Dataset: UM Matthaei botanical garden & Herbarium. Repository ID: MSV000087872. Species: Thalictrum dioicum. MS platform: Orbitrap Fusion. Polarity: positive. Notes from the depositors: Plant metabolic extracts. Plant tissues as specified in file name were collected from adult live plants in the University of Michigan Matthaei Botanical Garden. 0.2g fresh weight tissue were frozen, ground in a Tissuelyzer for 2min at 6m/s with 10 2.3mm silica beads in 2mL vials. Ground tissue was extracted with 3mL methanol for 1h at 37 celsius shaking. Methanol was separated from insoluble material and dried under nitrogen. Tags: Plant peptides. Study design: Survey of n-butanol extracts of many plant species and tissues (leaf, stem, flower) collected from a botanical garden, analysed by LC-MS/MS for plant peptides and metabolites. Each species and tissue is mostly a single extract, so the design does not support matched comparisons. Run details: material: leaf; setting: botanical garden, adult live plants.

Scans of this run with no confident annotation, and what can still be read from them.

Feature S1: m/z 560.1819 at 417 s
85.029 [540][C4H5O2+] 97.029 [358][C5H5O2+] 105.019 [867][C3H5O4+] 109.029 [220][C6H5O2+] 127.039 [999] 145.049 [580] 189.040 [154][C7H9O6+] 231.050 [499][C9H11O7+] 249.061 [170][C9H13O8+] 273.060 [353][C11H13O8+]
-> Ion formula probably C20H34NO17+. Confidence 0.84.

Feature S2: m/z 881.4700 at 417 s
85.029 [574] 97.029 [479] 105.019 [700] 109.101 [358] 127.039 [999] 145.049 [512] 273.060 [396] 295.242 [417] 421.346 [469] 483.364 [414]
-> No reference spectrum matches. Formula: undetermined. By mass alone: 109.101 C8H13+, 105.019 C3H5O4+, 97.029 C5H5O2+, 85.029 C4H5O2+.

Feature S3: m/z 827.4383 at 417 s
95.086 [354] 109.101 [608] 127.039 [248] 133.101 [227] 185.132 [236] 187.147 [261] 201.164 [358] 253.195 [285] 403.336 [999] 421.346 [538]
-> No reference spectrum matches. Formula: undetermined. By mass alone: 109.101 C8H13+, 95.086 C7H11+.
